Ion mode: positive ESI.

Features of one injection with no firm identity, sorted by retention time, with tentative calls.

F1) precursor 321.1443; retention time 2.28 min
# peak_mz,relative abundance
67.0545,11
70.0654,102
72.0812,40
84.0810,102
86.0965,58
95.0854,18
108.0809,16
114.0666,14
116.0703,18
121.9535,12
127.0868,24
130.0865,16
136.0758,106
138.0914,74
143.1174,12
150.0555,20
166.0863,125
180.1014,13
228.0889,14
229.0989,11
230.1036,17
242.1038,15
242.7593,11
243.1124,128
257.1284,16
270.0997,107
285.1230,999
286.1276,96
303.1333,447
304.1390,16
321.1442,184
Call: [M+H]+ of C16H20N2O5; a weak lead is Cc1ncc(CO)c(Cc2nc(C)c(O)c(CO)c2CO)c1O or something close to it. (p = 0.50).
Ranked candidates for C16H20N2O5 [M+H]+: Cc1ncc(CO)c(Cc2nc(C)c(O)c(CO)c2CO)c1O: 0.33; CC1=C(O)C(=CO)C(CO)=CN1Cc1cnc(C)c(O)c1CO: 0.13; Cc1ncc(CO)c(CO)c1Oc1c(C)ncc(CO)c1CO: 0.08; Cc1ncc(Cc2nc(C)c(O)c(CO)c2CO)c(CO)c1O: 0.04; Cc1ncc(COCc2c(CO)cnc(C)c2O)c(CO)c1O: 0.03; something else: 0.39
Peaks: 321.1442 precursor; 303.1333 C16H19N2O4+ (H2O lost); 285.1230 C16H17N2O3+ (2 H2O lost); 270.0997 C15H14N2O3+•; 243.1124 C14H15N2O2+ (C2H6O3 lost); 166.0863 C9H12NO2+; 138.0914 C8H12NO+; 136.0758 C8H10NO+; 86.0965 C5H12N+; 84.0810 C5H10N+; 72.0812 C4H10N+; 70.0654 C4H8N+

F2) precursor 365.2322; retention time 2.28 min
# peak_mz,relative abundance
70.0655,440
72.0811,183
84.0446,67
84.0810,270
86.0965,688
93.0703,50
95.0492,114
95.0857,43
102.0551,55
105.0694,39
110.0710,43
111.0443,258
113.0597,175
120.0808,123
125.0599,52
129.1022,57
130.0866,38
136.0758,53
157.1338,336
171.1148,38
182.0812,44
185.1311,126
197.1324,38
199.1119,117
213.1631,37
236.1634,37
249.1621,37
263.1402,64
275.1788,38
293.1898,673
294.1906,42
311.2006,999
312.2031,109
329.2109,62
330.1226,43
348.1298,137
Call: Neutral losses: 3 H2O to 311.2006. Low-mass fragments fit 157.1338 C8H17N2O+, 136.0758 C8H10NO+, 125.0599 C7H9O2+, 120.0808 C8H10N+, 113.0597 C6H9O2+, 111.0443 C6H7O2+, 102.0551 C4H8NO2+, 95.0492 C6H7O+, 86.0965 C5H12N+, 84.0810 C5H10N+, 84.0446 C4H6NO+, 72.0811 C4H10N+, 70.0655 C4H8N+. Often a marker: 86.0965 (leucine or isoleucine immonium), 84.0810 (lysine or pipecolate immonium), 70.0655 (proline immonium); isomers are possible.

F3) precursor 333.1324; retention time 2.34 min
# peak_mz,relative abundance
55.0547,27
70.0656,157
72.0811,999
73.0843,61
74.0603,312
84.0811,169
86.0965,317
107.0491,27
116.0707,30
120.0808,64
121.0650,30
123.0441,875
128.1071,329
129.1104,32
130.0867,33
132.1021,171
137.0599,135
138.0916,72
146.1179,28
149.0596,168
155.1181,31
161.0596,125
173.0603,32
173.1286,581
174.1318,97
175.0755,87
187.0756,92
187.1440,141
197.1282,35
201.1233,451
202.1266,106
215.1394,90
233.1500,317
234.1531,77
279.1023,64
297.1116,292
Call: Neutral losses: 2 H2O to 297.1116. Low-mass fragments fit 173.1286 C8H17N2O2+, 138.0916 C8H12NO+, 132.1021 C6H14NO2+, 128.1071 C7H14NO+, 123.0441 C7H7O2+, 120.0808 C8H10N+, 86.0965 C5H12N+, 84.0811 C5H10N+, 74.0603 C3H8NO+, 72.0811 C4H10N+, 70.0656 C4H8N+. Often a marker: 86.0965 (leucine or isoleucine immonium), 84.0811 (lysine or pipecolate immonium), 70.0656 (proline immonium); isomers are possible.
